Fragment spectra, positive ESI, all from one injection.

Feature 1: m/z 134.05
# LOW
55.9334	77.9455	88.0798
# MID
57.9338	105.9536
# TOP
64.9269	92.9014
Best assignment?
Likely inorganic or metal-containing ion. (p = 0.80). It comes off at 19.3 min.

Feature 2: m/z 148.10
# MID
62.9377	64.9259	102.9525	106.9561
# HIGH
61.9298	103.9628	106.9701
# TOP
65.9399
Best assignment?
Likely inorganic or metal-containing ion. (p = 0.80). It comes off at 19.3 min.

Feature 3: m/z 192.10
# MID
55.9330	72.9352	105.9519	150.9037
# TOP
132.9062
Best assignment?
Likely inorganic or metal-containing ion. A better scan would help confirm this. (p = 0.78). It comes off at 19.3 min.

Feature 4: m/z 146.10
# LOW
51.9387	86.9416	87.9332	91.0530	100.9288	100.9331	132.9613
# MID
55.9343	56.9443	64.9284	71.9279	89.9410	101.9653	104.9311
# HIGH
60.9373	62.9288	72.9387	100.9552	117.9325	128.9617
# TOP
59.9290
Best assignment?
Likely inorganic or metal-containing ion. (p = 0.80). It comes off at 19.3 min.

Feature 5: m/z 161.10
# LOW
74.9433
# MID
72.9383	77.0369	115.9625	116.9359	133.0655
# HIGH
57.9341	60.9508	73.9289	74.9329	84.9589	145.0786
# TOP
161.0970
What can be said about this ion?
Likely inorganic or metal-containing ion. A better scan would help confirm this. (p = 0.78). It comes off at 19.3 min.

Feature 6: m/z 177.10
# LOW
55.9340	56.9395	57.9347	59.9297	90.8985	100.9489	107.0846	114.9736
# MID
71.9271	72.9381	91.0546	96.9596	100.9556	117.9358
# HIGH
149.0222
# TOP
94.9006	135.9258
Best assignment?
Likely inorganic or metal-containing ion. A better scan would help confirm this. (p = 0.78). It comes off at 19.3 min.

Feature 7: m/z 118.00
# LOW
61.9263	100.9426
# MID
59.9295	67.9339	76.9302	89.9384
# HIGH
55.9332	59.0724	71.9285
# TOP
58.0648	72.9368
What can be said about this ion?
Likely inorganic or metal-containing ion. (p = 0.80). It comes off at 19.3 min.

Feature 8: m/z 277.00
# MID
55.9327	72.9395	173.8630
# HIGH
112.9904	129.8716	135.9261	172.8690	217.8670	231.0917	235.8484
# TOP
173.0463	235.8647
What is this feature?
Likely inorganic or metal-containing ion. A better scan would help confirm this. (p = 0.78). It comes off at 19.3 min.

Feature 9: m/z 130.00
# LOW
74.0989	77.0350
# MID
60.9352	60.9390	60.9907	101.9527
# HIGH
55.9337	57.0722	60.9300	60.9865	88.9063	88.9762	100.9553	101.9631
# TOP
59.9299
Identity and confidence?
Likely inorganic or metal-containing ion. (p = 0.80). It comes off at 19.3 min.

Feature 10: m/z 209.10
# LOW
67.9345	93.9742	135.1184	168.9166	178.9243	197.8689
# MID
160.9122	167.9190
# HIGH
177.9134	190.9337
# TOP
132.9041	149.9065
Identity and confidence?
Likely inorganic or metal-containing ion. (p = 0.80). It comes off at 19.3 min.

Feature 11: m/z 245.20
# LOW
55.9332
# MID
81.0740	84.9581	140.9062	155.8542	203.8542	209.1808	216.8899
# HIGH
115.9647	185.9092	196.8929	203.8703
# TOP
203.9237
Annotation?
Likely inorganic or metal-containing ion. A better scan would help confirm this. (p = 0.78). It comes off at 19.3 min.

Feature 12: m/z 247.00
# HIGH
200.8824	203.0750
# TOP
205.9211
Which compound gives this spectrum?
Likely inorganic or metal-containing ion. A better scan would help confirm this. (p = 0.78). It comes off at 19.3 min.

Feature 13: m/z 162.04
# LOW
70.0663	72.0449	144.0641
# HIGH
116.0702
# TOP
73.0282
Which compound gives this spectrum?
Formula: undetermined. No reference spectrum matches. It comes off at 19.3 min.

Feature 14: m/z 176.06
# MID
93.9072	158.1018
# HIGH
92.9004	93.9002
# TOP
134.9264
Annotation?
Likely inorganic or metal-containing ion. A better scan would help confirm this. (p = 0.78). It comes off at 19.3 min.

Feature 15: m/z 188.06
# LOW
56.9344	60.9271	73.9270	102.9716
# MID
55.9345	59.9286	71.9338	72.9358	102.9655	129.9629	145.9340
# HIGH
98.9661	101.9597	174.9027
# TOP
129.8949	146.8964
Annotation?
Likely inorganic or metal-containing ion. (p = 0.80). It comes off at 19.3 min.

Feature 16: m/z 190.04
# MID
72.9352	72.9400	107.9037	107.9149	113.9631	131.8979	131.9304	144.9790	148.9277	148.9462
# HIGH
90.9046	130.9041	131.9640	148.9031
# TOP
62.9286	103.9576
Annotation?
Likely inorganic or metal-containing ion. A better scan would help confirm this. (p = 0.78). It comes off at 19.3 min.

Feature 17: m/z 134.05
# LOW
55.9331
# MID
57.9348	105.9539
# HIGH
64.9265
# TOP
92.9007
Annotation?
Likely inorganic or metal-containing ion. (p = 0.80). It comes off at 19.3 min.

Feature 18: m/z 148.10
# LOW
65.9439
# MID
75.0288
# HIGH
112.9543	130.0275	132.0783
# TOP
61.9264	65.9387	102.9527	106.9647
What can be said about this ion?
Likely inorganic or metal-containing ion. (p = 0.80). It comes off at 19.3 min.

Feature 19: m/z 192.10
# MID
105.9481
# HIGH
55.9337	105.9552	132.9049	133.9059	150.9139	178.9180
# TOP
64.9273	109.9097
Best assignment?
Likely inorganic or metal-containing ion. A better scan would help confirm this. (p = 0.78). It comes off at 19.3 min.

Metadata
Sample origin: Mus musculus
MS platform: ABI Sciex 5600 TripleTOF
Genotype: wild type
Material: serum
Treatment: PCB126
Run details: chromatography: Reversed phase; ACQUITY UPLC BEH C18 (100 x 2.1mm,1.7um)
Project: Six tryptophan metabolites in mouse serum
